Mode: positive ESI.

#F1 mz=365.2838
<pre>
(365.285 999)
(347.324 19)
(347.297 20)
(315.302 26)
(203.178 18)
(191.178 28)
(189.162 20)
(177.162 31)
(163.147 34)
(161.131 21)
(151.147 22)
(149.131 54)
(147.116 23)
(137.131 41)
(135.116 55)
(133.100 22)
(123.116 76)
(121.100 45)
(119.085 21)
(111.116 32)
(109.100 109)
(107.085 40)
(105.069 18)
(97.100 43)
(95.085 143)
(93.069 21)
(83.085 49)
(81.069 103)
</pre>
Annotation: Ranked ion formulas (unconfirmed): C23H41OS+ 0.50. Assuming C23H41OS+: main product ions: 315.302 C23H39+, 203.178 C15H23+, 191.178 C14H23+, 189.162 C14H21+, 177.162 C13H21+, 163.147 C12H19+, 161.131 C12H17+, 151.147 C11H19+, 149.131 C11H17+, 147.116 C11H15+, 137.131 C10H17+, 135.116 C10H15+, 133.100 C10H13+, 123.116 C9H15+, 121.100 C9H13+, 119.085 C9H11+, 111.116 C8H15+, 109.100 C8H13+, 107.085 C8H11+, 105.069 C8H9+, 97.100 C7H13+, 95.085 C7H11+, 93.069 C7H9+, 83.085 C6H11+, 81.069 C6H9+. Eluted at 6.7 min.

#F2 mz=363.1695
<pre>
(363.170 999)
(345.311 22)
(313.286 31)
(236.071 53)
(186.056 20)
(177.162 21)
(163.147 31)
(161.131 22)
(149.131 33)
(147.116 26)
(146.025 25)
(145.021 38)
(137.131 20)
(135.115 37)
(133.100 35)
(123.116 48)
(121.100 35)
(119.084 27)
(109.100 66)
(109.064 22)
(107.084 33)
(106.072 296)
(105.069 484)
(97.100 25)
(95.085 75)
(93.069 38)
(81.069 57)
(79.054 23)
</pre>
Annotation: Small ions: 163.147 C12H19+, 149.131 C11H17+, 147.116 C11H15+, 135.115 C10H15+, 133.100 C10H13+, 123.116 C9H15+, 121.100 C9H13+, 119.084 C9H11+, 109.100 C8H13+, 107.084 C8H11+, 105.069 C8H9+, 97.100 C7H13+, 95.085 C7H11+, 93.069 C7H9+, 81.069 C6H9+. Eluted at 6.4 min.

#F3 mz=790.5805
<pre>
(790.578 20) <C39H84NO14+ precursor>
(591.353 23)
(447.342 30)
(221.137 29)
(177.110 172) <C8H17O4+>
(175.095 20)
(161.116 22)
(133.085 627) <C6H13O3+>
(131.069 42) <C6H11O3+>
(117.090 78) <C6H13O2+>
(111.116 21)
(107.069 21)
(97.100 32)
(89.059 999) <C4H9O2+>
(87.043 147) <C4H7O2+>
(85.101 138) <C6H13+>
</pre>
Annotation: C39H84NO14+; most likely C39H80O14 as [M+NH4]+. No structure assigned. Eluted at 5.9 min.
Ranked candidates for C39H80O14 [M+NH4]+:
- CCCCCCCCCCCCCOCCOCCOCCOCCOCCOCCOCCOCCOCCOCCOCCOCCOCCO (0.45)
- CC(C)CCCCCCCCCCOCCOCCOCCOCCOCCOCCOCCOCCOCCOCCOCCOCCOCCO (0.05)
- other (0.50)

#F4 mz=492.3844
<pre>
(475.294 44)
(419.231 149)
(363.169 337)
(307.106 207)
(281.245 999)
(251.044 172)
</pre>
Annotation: Best ion formula, uncertain: C26H54NO7+. Some main peaks are unassigned, so the spectrum may be mixed. Eluted at 6.3 min.

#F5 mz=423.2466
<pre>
(378.238 50)
(311.122 33)
(293.111 39)
(237.050 127) <C8H14O6P+>
(198.998 48) <C4H8O7P+>
(180.988 999) <C4H6O6P+>
(162.978 197) <C4H4O5P+>
(152.993 200) <C3H6O5P+>
(134.983 29)
</pre>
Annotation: Likely dibutyl 2-dibutoxyphosphorylbutanedioate, CCCCOC(=O)CC(C(=O)OCCCC)P(=O)(OCCCC)OCCCC (C20H39O7P, [M+H]+). Eluted at 5.9 min.
Ranked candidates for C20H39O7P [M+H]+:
- dibutyl 2-dibutoxyphosphorylbutanedioate, CCCCOC(=O)CC(C(=O)OCCCC)P(=O)(OCCCC)OCCCC (0.74)
- other (0.26)

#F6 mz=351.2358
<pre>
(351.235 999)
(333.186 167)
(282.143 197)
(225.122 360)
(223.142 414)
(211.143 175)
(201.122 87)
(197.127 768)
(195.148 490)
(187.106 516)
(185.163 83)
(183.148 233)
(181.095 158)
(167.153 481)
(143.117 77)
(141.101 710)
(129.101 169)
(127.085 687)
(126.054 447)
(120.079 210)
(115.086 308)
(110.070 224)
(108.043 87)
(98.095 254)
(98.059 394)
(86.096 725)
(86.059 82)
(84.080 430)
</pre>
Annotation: Ranked ion formulas (unconfirmed): C18H31N4O3+ 0.62. Top candidate: [M+H]+ of C18H30N4O3. Assuming C18H31N4O3+: assigned ions: 225.122 C11H17N2O3+, 223.142 C12H19N2O2+, 211.143 C11H19N2O2+, 201.122 C9H17N2O3+, 197.127 C10H17N2O2+, 195.148 C11H19N2O+, 187.106 C8H15N2O3+, 185.163 C10H21N2O+, 183.148 C10H19N2O+, 181.095 C9H13N2O2+, 167.153 C10H19N2+, 143.117 C7H15N2O+, 141.101 C7H13N2O+, 129.101 C6H13N2O+, 127.085 C6H11N2O+, 126.054 C6H8NO2+, 120.079 C8H10N+, 115.086 C5H11N2O+, 110.070 C5H8N3+, 108.043 C6H6NO+, 98.095 C6H12N+, 98.059 C5H8NO+, 86.096 C5H12N+, 86.059 C4H8NO+, 84.080 C5H10N+. Eluted at 2.0 min.

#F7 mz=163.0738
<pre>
(163.074 351) <C10H11O2+ precursor>
(147.079 24)
(128.116 25)
(116.877 23)
(107.085 41) <C8H11+>
(105.033 999) <C7H5O+>
</pre>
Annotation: C10H11O2+; most likely C10H10O2 as [M+H]+. No structure assigned. Eluted at 5.2 min.
Ranked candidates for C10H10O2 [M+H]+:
- Allyl benzoate, C=CCOC(=O)c1ccccc1 (0.34)
- Benzoylacetone, CC(=O)CC(=O)c1ccccc1 (0.09)
- other (0.57)

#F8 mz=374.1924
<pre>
(356.285 112)
(351.182 37)
(300.260 59)
(163.074 999) <C10H11O2+>
(153.089 124) <C9H13O2+>
(109.100 48) <C8H13+>
(105.033 306) <C7H5O+>
(97.100 54) <C7H13+>
(95.084 75) <C7H11+>
(83.085 52) <C6H11+>
(81.069 44) <C6H9+>
</pre>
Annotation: C21H28NO5+; most likely C21H24O5 as [M+NH4]+. No structure assigned. Class: Benzene and substituted derivatives. Eluted at 5.3 min.
Ranked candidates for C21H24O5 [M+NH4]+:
- CC(COC(C)C(C)OC(=O)c1ccccc1)OC(=O)c1ccccc1 (in silico) (0.16)
- other (0.84)

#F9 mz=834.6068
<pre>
(834.613 30) <C41H88NO15+ precursor>
(447.342 38)
(271.261 25)
(221.137 26)
(183.209 36)
(177.111 176) <C8H17O4+>
(175.095 23)
(161.116 22)
(133.085 571) <C6H13O3+>
(131.069 45) <C6H11O3+>
(117.090 124) <C6H13O2+>
(111.116 25)
(99.116 28)
(97.100 27)
(89.059 999) <C4H9O2+>
(87.043 160) <C4H7O2+>
(85.101 239) <C6H13+>
(83.085 23)
</pre>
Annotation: Tentatively CCCCCCCCCCCCCOCCOCCOCCOCCOCCOCCOCCOCCOCCOCCOCCOCCOCCOCCO or a related isomer (C41H84O15, [M+NH4]+). Eluted at 5.8 min.
Ranked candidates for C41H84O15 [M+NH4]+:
- CCCCCCCCCCCCCOCCOCCOCCOCCOCCOCCOCCOCCOCCOCCOCCOCCOCCOCCO (0.37)
- CC(C)CCCCCCCCCCOCCOCCOCCOCCOCCOCCOCCOCCOCCOCCOCCOCCOCCOCCO (0.05)
- other (0.58)

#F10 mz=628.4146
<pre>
(535.748 33)
(508.833 34)
(387.190 42)
(387.140 999) <C21H23O7+>
(221.079 472) <C12H13O4+>
(219.173 276) <C15H23O+>
(217.266 31)
(205.121 144) <C13H17O2+>
(163.110 57) <C11H15O+>
(149.059 775) <C9H9O2+>
(135.115 34)
(118.160 32)
(109.100 40) <C8H13+>
(107.084 36)
(107.048 669) <C7H7O+>
(103.037 39)
(97.101 42) <C7H13+>
(95.085 68) <C7H11+>
(93.069 28)
(81.069 46) <C6H9+>
</pre>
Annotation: C37H58NO7+; most likely C37H54O7 as [M+NH4]+. No structure assigned. Eluted at 6.9 min.
Ranked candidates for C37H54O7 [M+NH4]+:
- CC(C)(C)c1cc(CCC(=O)OCC(=O)COC(=O)CCc2cc(C(C)(C)C)c(O)c(C(C)(C)C)c2)cc(C(C)(C)C)c1O (in silico) (0.14)
- CC(C)(C)c1cc(CCC(=O)OCCC(=O)OC(=O)CCc2cc(C(C)(C)C)c(O)c(C(C)(C)C)c2)cc(C(C)(C)C)c1O (in silico) (0.04)
- other (0.82)

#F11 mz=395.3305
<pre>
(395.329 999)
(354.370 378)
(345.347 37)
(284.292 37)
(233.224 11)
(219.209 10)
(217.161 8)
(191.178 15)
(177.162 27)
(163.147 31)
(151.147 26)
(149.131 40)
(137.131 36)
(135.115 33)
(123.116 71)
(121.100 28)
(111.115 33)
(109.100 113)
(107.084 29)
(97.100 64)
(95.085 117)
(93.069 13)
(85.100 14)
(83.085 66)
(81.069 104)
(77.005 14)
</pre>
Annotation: Small ions: 163.147 C12H19+, 151.147 C11H19+, 149.131 C11H17+, 137.131 C10H17+, 135.115 C10H15+, 123.116 C9H15+, 121.100 C9H13+, 111.115 C8H15+, 109.100 C8H13+, 107.084 C8H11+, 97.100 C7H13+, 95.085 C7H11+, 83.085 C6H11+, 81.069 C6H9+. Eluted at 7.5 min.

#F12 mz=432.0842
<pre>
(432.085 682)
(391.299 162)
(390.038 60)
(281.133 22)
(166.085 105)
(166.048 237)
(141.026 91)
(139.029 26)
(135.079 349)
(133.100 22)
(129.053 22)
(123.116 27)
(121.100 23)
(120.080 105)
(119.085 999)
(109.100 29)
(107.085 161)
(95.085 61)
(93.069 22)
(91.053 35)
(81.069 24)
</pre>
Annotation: Ranked ion formulas (unconfirmed): C18H23ClNO7S+ 0.14. Small ions: 135.079 C9H11O+, 120.080 C8H10N+, 119.085 C9H11+, 107.085 C8H11+, 95.085 C7H11+. Eluted at 7.0 min.

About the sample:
Sample origin: Homo sapiens
MS platform: Q Exactive
Extract: methanol-water (1:1)
Material: tooth powder
Method: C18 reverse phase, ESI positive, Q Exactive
Clinical group: no disease reported
Study: phase2 1000 teeth
Repository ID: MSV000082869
